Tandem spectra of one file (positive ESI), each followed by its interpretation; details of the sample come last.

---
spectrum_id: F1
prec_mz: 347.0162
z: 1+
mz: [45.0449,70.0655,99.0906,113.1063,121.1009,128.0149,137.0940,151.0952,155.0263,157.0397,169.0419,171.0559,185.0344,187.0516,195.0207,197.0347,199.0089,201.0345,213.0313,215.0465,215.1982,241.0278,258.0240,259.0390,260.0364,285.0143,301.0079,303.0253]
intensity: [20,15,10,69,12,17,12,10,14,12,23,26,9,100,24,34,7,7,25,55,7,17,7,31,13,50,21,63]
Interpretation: Losses from the precursor: CO2 to 303.0253. Low-mass fragments fit 121.1009 C9H13+, 113.1063 C6H13N2+, 99.0906 C5H11N2+, 70.0655 C4H8N+. Often a marker: 70.0655 (proline immonium); isomers are possible. Formula: undetermined. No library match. tR 46.7 min.

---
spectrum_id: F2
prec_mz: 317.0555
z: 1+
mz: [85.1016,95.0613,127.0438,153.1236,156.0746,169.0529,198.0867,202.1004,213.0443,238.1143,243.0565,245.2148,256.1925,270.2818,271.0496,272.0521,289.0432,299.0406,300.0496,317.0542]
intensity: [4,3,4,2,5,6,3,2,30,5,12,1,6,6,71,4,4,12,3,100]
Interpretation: Losses from the precursor: CH2O2 to 271.0496, C2H2O3 to 243.0565. Low-mass fragments fit 85.1016 C6H13+. Tentative formulas, best first: C10H13N4O6S+ (52% of fragment height). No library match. tR 46.8 min.

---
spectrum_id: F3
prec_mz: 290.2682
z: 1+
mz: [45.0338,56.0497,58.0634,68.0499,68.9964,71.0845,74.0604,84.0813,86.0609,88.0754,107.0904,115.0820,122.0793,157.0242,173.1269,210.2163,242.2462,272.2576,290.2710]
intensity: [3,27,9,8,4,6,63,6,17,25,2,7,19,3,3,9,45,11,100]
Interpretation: Losses from the precursor: H2O to 272.2576. Tentative formulas, best first: C16H36NO3+ (71% of fragment height). If C16H36NO3+: assigned ions: 272.2576 C16H34NO2+, 242.2462 C15H32NO+, 88.0754 C4H10NO+, 86.0609 C4H8NO+, 84.0813 C5H10N+, 74.0604 C3H8NO+, 71.0845 C5H11+, 68.0499 C4H6N+, 56.0497 C3H6N+. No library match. tR 46.8 min.

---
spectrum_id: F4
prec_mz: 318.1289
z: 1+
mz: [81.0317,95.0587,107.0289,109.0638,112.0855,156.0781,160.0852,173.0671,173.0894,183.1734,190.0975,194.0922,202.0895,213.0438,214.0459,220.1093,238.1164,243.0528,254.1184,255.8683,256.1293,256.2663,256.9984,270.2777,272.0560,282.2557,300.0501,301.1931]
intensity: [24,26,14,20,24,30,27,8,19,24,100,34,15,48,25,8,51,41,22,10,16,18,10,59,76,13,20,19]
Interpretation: Ion formula probably C12H20N3O7+. This scan alone may not settle the call. tR 46.8 min.

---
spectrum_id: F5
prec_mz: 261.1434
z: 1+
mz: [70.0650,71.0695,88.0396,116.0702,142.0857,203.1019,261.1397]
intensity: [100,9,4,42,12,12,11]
ann: ["C4H8N+",null,"C3H6NO2+","C5H10NO2+","C7H12NO2+","C8H15N2O4+ loss of C3H6O",null]
Interpretation: Ion formula probably C11H21N2O5+. This scan alone may not settle the call. Confidence 0.60. tR 46.9 min.

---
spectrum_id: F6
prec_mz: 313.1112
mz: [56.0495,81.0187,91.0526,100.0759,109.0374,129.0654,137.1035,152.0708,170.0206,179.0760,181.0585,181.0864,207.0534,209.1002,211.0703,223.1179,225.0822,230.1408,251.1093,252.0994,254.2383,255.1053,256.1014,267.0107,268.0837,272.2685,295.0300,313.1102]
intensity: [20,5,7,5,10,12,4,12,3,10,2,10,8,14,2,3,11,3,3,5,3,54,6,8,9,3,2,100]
ann: ["C3H6N+",null,null,"C5H10NO+","C3H6N2NaO+","C5H9N2O2+",null,"C8H10NO2+",null,null,null,null,null,"C7H14N4NaO2+",null,null,"C5H13N4O6+ loss of C5H5Na",null,null,null,null,"C8H16N4NaO4+ loss of C2H2O2",null,null,null,null,null,"precursor"]
Interpretation: Ion formula probably C10H18N4NaO6+. Confidence 0.53. tR 46.9 min.
Candidates for C10H18N4O6 [M+Na]+, with the chance of each: NC(=O)CN(CCN(CC(N)=O)CC(=O)O)CC(=O)O: 28%; not listed: 72%

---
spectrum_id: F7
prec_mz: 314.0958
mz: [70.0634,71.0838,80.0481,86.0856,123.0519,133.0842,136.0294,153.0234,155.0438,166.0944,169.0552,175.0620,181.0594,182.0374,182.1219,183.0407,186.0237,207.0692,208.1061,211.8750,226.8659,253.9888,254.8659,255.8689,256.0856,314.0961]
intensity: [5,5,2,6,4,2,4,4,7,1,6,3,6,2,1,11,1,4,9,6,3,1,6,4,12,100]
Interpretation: Ion formula probably C10H17N3NaO7+. This scan alone may not settle the call. tR 46.9 min.

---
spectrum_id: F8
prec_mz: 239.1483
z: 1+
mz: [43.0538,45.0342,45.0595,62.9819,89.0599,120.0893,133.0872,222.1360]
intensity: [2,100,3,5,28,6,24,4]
ann: [null,"C2H5O+",null,null,"C4H9O2+",null,null,null]
Interpretation: [M+H]+ of C10H22O6; probably pentaethylene glycol, OCCOCCOCCOCCOCCO or a near isomer. Likely class: Organooxygen compounds. Confidence 0.79. tR 46.9 min.
Candidates for C10H22O6 [M+H]+, with the chance of each: pentaethylene glycol, OCCOCCOCCOCCOCCO: 38%; not listed: 62%

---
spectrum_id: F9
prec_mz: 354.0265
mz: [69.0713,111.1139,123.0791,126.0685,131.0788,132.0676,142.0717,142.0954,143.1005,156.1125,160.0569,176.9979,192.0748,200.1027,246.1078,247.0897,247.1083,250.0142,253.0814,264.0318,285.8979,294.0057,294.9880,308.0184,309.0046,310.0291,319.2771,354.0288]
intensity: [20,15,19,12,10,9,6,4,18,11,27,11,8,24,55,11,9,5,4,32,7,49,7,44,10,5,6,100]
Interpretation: Losses from the precursor: CH3NO to 309.0046, C2H4O2 to 294.0057. Formula: undetermined. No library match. tR 47.0 min.

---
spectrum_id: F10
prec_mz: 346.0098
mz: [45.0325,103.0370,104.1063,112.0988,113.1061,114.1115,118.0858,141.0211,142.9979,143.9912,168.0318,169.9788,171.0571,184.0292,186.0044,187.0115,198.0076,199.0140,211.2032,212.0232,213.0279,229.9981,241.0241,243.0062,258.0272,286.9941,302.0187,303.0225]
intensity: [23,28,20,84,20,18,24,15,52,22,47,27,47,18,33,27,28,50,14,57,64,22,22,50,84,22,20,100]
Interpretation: Losses from the precursor: CO2 to 302.0187, C6H8O6 to 169.9788. Low-mass fragments fit 142.9979 C5H3O5+, 118.0858 C5H12NO2+, 104.1063 C5H14NO+, 45.0325 C2H5O+. Often a marker: 104.1063 (choline); isomers are possible. Formula: undetermined. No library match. tR 47.0 min.

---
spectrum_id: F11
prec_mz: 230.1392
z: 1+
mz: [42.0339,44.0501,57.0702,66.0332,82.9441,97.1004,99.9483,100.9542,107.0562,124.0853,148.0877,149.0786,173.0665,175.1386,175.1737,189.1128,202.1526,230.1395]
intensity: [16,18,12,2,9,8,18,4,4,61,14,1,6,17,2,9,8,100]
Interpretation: The ion is C12H16N5+. This scan alone may not settle the call. tR 47.1 min.

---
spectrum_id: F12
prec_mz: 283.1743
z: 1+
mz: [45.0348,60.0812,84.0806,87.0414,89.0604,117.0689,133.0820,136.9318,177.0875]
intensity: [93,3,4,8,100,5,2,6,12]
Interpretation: Ion formula probably C12H27O7+. This scan alone may not settle the call. tR 47.1 min.

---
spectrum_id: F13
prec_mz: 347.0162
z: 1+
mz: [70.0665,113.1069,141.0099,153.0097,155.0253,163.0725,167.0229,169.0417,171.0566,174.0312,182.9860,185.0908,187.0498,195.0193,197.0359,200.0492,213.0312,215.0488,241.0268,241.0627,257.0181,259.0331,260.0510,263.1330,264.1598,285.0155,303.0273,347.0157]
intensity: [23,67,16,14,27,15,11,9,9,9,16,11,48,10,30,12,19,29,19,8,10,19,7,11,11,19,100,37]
ann: [null,"C6H13N2+","C3H6N2NaOS+","C4H6N2NaOS+","C4H8N2NaOS+","C8H12NaO2+",null,null,"C5H12N2NaOS+",null,null,"C8H13N2O3+",null,"C6H8N2NaO2S+","C6H10N2NaO2S+","C9H12O3S+•","C6H10N2NaO3S+","C8H11N2O3S+","C7H10N2NaO4S+",null,null,"C10H13NO3S2+•",null,null,null,"C9H14N2NaOS3+ loss of CH2O3","C9H16N2NaO2S3+ loss of CO2","precursor"]
Interpretation: Ion formula probably C10H16N2NaO4S3+. This scan alone may not settle the call. Confidence 0.82. tR 47.3 min.

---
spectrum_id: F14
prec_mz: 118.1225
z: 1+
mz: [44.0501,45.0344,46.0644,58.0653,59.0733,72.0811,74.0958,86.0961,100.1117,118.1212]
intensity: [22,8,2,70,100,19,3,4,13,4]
ann: ["C2H6N+ loss of C4H10O","C2H5O+ loss of C4H11N",null,"C3H8N+ loss of C3H8O",null,"C4H10N+ loss of C2H6O",null,null,"C6H14N+ loss of H2O","precursor"]
Interpretation: Likely N,N-Diethylethanolamine, CCN(CC)CCO (C6H15NO, [M+H]+). Likely class: Organonitrogen compounds. Confidence 0.80. tR 47.3 min.
Candidates for C6H15NO [M+H]+, with the chance of each: N,N-Diethylethanolamine, CCN(CC)CCO: 80%; not listed: 20%

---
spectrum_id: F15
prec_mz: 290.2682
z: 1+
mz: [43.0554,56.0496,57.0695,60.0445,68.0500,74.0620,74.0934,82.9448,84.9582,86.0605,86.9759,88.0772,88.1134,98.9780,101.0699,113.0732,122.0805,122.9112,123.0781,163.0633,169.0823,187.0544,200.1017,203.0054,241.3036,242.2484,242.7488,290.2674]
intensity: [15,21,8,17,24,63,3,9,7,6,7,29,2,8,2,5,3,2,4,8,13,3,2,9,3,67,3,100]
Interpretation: Ion C16H36NO3+, likely [M+H]+ of C16H35NO3; structure open. tR 47.3 min.

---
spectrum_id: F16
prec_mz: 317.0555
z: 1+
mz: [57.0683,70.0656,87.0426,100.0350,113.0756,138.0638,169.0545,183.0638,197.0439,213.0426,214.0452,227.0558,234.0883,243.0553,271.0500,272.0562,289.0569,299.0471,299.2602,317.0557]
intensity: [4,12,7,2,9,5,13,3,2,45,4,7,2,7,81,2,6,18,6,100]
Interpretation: Losses from the precursor: CH2O2 to 271.0500. Low-mass fragments fit 70.0656 C4H8N+. Often a marker: 70.0656 (proline immonium); isomers are possible. Tentative formulas, best first: C10H13N4O6S+ (71% of fragment height). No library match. tR 47.4 min.

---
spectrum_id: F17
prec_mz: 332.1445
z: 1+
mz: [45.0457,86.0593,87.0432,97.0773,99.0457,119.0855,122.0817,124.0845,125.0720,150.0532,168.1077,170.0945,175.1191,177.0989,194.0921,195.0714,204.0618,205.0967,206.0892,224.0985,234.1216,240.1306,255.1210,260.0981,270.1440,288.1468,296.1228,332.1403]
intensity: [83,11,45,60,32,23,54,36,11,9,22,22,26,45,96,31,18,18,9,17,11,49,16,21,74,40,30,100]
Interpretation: Losses from the precursor: 2 H2O to 296.1228. Low-mass fragments fit 122.0817 C4H12NO3+, 119.0855 C9H11+, 87.0432 C4H7O2+, 86.0593 C4H8NO+. Tentative formulas, best first: C13H22N3O7+ (67% of fragment height). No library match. tR 47.4 min.

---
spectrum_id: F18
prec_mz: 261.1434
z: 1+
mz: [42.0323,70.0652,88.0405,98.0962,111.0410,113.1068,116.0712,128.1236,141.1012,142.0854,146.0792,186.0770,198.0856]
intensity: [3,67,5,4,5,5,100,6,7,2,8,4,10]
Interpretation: Tentative formulas, best first: C11H21N2O5+ (63% of fragment height). The first would be C11H20N2O5 as [M+H]+. If C11H21N2O5+: main product ions: 141.1012 C7H13N2O+, 116.0712 C5H10NO2+, 113.1068 C6H13N2+, 98.0962 C6H12N+, 70.0652 C4H8N+. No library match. tR 47.4 min.

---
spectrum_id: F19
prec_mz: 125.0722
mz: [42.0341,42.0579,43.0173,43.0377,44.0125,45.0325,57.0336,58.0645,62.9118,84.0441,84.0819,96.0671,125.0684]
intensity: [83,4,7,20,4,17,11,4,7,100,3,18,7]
ann: ["C2H4N+ loss of C4H5NO",null,"C2H3O+ loss of C4H6N2",null,null,"C2H5O+ loss of C4H4N2","C3H5O+ loss of C3H4N2","C3H8N+ loss of C3HNO",null,"C4H6NO+ loss of C2H3N",null,null,null]
Interpretation: Ion formula probably C6H9N2O+. Confidence 0.88. tR 47.5 min.

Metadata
Sample origin: Homo sapiens
MS platform: 6545 Q-TOF LC/MS
Sample metadata: dose: 12 uL injection
Dataset: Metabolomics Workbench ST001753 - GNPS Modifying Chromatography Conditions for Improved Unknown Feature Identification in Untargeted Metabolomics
